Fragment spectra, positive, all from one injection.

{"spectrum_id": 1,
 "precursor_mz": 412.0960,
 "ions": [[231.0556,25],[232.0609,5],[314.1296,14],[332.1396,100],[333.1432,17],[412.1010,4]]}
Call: Likely sulfociprofloxacin, O=C(O)c1cn(C2CC2)c2cc(N3CCN(S(=O)(=O)O)CC3)c(F)cc2c1=O (C17H18FN3O6S, [M+H]+). Class: Quinolines and derivatives. Elutes at 156 s.
Peaks:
  m/z 332.1396 C17H19FN3O3+ (*N1CCN(c2cc3c(cc2F)c(=O)c(C(=O)O)cn3C2CC2)CC1)
  m/z 314.1296 C17H17FN3O2+ (loss of H2O4S)
Candidates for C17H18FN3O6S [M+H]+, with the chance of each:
  sulfociprofloxacin, O=C(O)c1cn(C2CC2)c2cc(N3CCN(S(=O)(=O)O)CC3)c(F)cc2c1=O (77%)
  something else (23%)

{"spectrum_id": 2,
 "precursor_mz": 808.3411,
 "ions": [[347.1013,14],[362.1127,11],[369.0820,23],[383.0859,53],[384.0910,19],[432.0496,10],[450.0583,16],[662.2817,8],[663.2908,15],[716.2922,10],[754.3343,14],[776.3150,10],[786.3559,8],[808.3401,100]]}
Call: Likely Rifaximin, COC1C=COC2(C)Oc3c(C)c(O)c4c(O)c(c5c(nc6cc(C)ccn65)c4c3C2=O)NC(=O)C(C)=CC=CC(C)C(O)C(C)C(O)C(C)C(OC(C)=O)C1C (C43H51N3O11, [M+Na]+). Elutes at 237 s.
Peaks:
  m/z 776.3150 C42H47N3NaO10+ (loss of CH4O)
  m/z 754.3343 C42H48N3O10+ (loss of CH3NaO)
  m/z 662.2817 C37H41N3NaO7+ (loss of C6H10O4)
Candidates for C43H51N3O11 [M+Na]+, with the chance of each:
  Rifaximin, COC1C=COC2(C)Oc3c(C)c(O)c4c(O)c(c5c(nc6cc(C)ccn65)c4c3C2=O)NC(=O)C(C)=CC=CC(C)C(O)C(C)C(O)C(C)C(OC(C)=O)C1C (72%)
  COC1C=COC2(C)Oc3c(C)c(O)c4c(c3C2=O)C(=N)C(Nc2ccccc2)=C(NC(=O)C(C)=CC=CC(C)C(O)C(C)C(O)C(C)C(OC(C)=O)C1C)C4=O (8%)
  CCc1ccn2c(c1)nc1c3c4c5cc(O)c3c(O)c(c12)NC(=O)C(C)=CC=CC(C)C(O)C(C)C(O)C(C)C(OC(C)=O)C(C)C(OC)C=COC(C)(O5)C4=O (4%)
  COC1C=COC2(C)Oc3c(C)c(O)c4c(O)c(c5c(nc6c(C)cccn65)c4c3C2=O)NC(=O)C(C)=CC=CC(C)C(O)C(C)C(O)C(C)C(OC(C)=O)C1C (3%)
  something else (13%)

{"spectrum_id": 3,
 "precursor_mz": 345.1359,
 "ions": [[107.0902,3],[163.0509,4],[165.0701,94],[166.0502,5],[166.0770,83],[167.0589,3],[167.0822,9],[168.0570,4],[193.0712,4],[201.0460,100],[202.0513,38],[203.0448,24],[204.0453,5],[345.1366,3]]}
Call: Likely De(carboxymethoxy) cetirizine acetic acid, O=C(O)CN1CCN(C(c2ccccc2)c2ccc(Cl)cc2)CC1 (C19H21ClN2O2, [M+H]+). Elutes at 183 s.
Peaks:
  m/z 345.1366 precursor
  m/z 201.0460 C13H10Cl+ (*C(c1ccccc1)c1ccc(Cl)cc1)
  m/z 168.0570 C9H11ClN+ (loss of C10H11NO2)
  m/z 166.0770 C13H10+•
  m/z 165.0701 C13H9+ (loss of C6H13ClN2O2)
  m/z 163.0509 C7H12ClO2+ (loss of C12H10N2)
Candidates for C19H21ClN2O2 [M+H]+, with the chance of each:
  De(carboxymethoxy) cetirizine acetic acid, O=C(O)CN1CCN(C(c2ccccc2)c2ccc(Cl)cc2)CC1 (77%)
  something else (23%)

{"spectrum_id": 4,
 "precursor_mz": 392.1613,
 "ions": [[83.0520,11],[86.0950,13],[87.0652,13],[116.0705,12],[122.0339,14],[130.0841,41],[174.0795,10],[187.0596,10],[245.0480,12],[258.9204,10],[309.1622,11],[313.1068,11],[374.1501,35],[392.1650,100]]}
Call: Precursor loses H2O to 374.1501. Low-mass fragments fit 122.0339 C5H4N3O+, 116.0705 C5H10NO2+. No confident formula. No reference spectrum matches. Elutes at 162 s.

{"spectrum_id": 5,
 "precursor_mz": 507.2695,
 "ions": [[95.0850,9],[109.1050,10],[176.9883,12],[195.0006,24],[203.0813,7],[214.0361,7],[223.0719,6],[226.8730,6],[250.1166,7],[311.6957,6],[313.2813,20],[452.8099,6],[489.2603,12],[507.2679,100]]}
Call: Ion formula C22H45NaO9P+; adduct and structure open. Another ion of the same compound would help confirm this. Elutes at 289 s.

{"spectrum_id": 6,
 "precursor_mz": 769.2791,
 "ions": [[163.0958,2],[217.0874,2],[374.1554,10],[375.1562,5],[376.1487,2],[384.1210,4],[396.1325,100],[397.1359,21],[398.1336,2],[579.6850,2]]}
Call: C38H40F2N6NaO8+; most likely C19H20FN3O4 as [2M+Na]+. No structure assigned. Another ion of the same compound would help confirm this. Elutes at 175 s.

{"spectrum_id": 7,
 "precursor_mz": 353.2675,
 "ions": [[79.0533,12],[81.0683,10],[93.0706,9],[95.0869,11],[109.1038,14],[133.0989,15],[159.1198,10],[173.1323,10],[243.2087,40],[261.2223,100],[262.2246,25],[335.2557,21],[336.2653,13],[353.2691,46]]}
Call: Ion formula C21H37O4+; adduct and structure open. This scan alone may not settle the call. Elutes at 324 s.

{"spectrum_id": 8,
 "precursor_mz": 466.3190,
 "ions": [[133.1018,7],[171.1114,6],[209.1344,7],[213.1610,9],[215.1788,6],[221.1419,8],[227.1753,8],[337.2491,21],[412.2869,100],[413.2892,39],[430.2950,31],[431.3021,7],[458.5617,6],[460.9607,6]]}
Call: Ion formula C26H44NO6+; adduct and structure open. This scan alone may not settle the call. Elutes at 190 s.

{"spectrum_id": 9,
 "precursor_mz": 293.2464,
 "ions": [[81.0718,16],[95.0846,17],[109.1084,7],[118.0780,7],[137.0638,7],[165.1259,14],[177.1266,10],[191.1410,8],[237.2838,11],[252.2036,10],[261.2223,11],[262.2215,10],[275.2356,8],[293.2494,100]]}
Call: Precursor loses H2O to 275.2356. Low-mass fragments fit 95.0846 C7H11+. No confident formula. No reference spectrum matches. Elutes at 347 s.

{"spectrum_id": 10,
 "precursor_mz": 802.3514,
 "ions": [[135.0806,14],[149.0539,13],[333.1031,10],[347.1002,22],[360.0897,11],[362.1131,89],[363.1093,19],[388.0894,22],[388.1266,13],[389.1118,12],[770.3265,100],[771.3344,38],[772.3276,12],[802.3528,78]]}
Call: Tentative composition C43H52N3O12+. Elutes at 216 s.
Peaks:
  m/z 802.3528 precursor
  m/z 771.3344 C42H49N3O11+•
  m/z 770.3265 C42H48N3O11+ (loss of CH4O)
  m/z 389.1118 C22H17N2O5+
  m/z 388.1266 C22H18N3O4+
  m/z 362.1131 C20H16N3O4+
  m/z 360.0897 C14H18NO10+
  m/z 347.1002 C20H15N2O4+
  m/z 135.0806 C9H11O+
Candidates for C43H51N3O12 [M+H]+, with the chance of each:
  COC1C=COC2(C)Oc3c(C)c(O)c4c(O)c(c5c(nc6cc(C)ccn65)c4c3C2=O)NC(=O)C(CO)=CC=CC(C)C(O)C(C)C(O)C(C)C(OC(C)=O)C1C (21%)
  COC1C=COC2(C)Oc3c(C)c(O)c4c(O)c(c5c(nc6cc(C)ccn65)c4c3C2=O)NC(=O)C(C)=CC=CC(C)C(O)C(CO)C(O)C(C)C(OC(C)=O)C1C (9%)
  COC1C=COC2(C)Oc3c(C)c(O)c4c(O)c(c5c(nc6cc(C)ccn65)c4c3C2=O)NC(=O)C(C)=CC=CC(C)C(O)C(C)(O)C(O)C(C)C(OC(C)=O)C1C (4%)
  COC1C=COC2(C)Oc3c(C)c(O)c4c(O)c(c5c(nc6cc(C)ccn65)c4c3C2=O)NC(=O)C2(C)OC2C=CC(C)C(O)C(C)C(O)C(C)C(OC(C)=O)C1C (4%)
  something else (62%)

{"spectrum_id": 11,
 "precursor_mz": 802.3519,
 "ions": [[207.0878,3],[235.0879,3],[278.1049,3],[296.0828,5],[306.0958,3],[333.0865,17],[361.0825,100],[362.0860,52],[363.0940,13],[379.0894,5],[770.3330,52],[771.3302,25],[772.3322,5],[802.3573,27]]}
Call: Tentative composition C43H52N3O12+. Elutes at 270 s.
Peaks:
  m/z 802.3573 precursor
  m/z 771.3302 C42H49N3O11+•
  m/z 379.0894 C20H15N2O6+
  m/z 362.0860 C17H16NO8+
  m/z 333.0865 C19H13N2O4+

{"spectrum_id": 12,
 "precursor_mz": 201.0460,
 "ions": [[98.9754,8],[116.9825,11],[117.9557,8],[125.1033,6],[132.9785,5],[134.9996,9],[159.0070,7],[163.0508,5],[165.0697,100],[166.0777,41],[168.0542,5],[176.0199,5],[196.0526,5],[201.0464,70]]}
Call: C13H10Cl+; most likely C13H9Cl as [M+H]+. No structure assigned. Elutes at 183 s.
Peaks:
  m/z 201.0464 precursor
  m/z 166.0777 C13H10+•
  m/z 165.0697 C13H9+ (loss of HCl)
  m/z 134.9996 C8H4Cl+ (loss of C5H6)
Candidates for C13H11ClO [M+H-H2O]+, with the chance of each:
  4-Chlorobenzhydrol, OC(c1ccccc1)c1ccc(Cl)cc1 (17%)
  something else (83%)

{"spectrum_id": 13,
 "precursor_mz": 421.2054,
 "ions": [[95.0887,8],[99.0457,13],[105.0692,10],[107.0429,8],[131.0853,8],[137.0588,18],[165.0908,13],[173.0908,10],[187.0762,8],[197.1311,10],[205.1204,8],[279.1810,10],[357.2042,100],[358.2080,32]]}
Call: Low-mass fragments fit 173.0908 C7H13N2O3+, 131.0853 C10H11+, 105.0692 C8H9+. No confident formula. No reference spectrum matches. Elutes at 167 s.

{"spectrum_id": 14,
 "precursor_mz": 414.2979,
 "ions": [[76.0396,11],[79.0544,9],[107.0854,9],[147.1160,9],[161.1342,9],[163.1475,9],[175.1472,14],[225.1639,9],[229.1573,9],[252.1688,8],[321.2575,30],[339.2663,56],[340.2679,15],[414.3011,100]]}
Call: Tentative composition C26H40NO3+. Elutes at 173 s.
Peaks:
  m/z 414.3011 precursor
  m/z 339.2663 C24H35O+ (loss of C2H5NO2)
  m/z 321.2575 C24H33+ (loss of C2H7NO3)
  m/z 229.1573 C16H21O+ (loss of C10H19NO2)
  m/z 225.1639 C17H21+ (loss of C9H19NO3)
  m/z 175.1472 C13H19+
  m/z 163.1475 C12H19+
  m/z 147.1160 C11H15+
  m/z 107.0854 C8H11+
  m/z 79.0544 C6H7+
  m/z 76.0396 C2H6NO2+
Candidates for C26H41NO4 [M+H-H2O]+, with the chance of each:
  CC(CCC(=O)NCC(=O)O)C1CCC2C3CC=C4CC(O)CCC4(C)C3CCC12C (30%)
  something else (70%)

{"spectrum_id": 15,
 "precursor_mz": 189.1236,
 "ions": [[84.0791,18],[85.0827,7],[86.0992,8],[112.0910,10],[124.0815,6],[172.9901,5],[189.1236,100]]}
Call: C8H17N2O3+; most likely C8H16N2O3 as [M+H]+. No structure assigned. Elutes at 186 s.

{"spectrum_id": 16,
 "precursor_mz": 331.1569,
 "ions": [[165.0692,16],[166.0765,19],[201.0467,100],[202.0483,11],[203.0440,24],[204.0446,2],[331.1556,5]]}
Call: Likely 2-[4-[(4-chlorophenyl)-phenylmethyl]piperazin-1-yl]ethanol, OCCN1CCN(C(c2ccccc2)c2ccc(Cl)cc2)CC1 (C19H23ClN2O, [M+H]+). Elutes at 183 s.
Peaks:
  m/z 331.1556 precursor
  m/z 201.0467 C13H10Cl+ (*C(c1ccccc1)c1ccc(Cl)cc1)
  m/z 166.0765 C13H10+•
  m/z 165.0692 C13H9+ (loss of C6H15ClN2O)
Candidates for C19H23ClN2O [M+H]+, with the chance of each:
  2-[4-[(4-chlorophenyl)-phenylmethyl]piperazin-1-yl]ethanol, OCCN1CCN(C(c2ccccc2)c2ccc(Cl)cc2)CC1 (74%)
  something else (26%)

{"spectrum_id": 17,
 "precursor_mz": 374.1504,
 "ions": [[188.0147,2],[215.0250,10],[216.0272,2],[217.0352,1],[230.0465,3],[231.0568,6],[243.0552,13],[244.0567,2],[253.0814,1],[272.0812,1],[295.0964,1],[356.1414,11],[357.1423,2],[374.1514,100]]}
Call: [M+H]+ of C19H20FN3O4; a weak lead is N-acetylciprofloxacin, CC(=O)N1CCN(c2cc3c(cc2F)c(=O)c(C(=O)O)cn3C2CC2)CC1 or something close to it. Elutes at 174 s.
Peaks:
  m/z 374.1514 precursor
  m/z 356.1414 C19H19FN3O3+ (loss of H2O)
  m/z 295.0964 C18H15O4+ (loss of CH6FN3)
  m/z 231.0568 C12H8FN2O2+ (loss of C7H13NO2)
  m/z 230.0465 C12H7FN2O2+•
Candidates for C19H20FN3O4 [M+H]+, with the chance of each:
  N-acetylciprofloxacin, CC(=O)N1CCN(c2cc3c(cc2F)c(=O)c(C(=O)O)cn3C2CC2)CC1 (39%)
  something else (61%)

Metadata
Source: Homo sapiens
Instrument: maXis
Clinical group: liver cirrhosis
Material: feces
Method: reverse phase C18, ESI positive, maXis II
Extract: methanol-water (1:1)
Dataset: twin study
Accession: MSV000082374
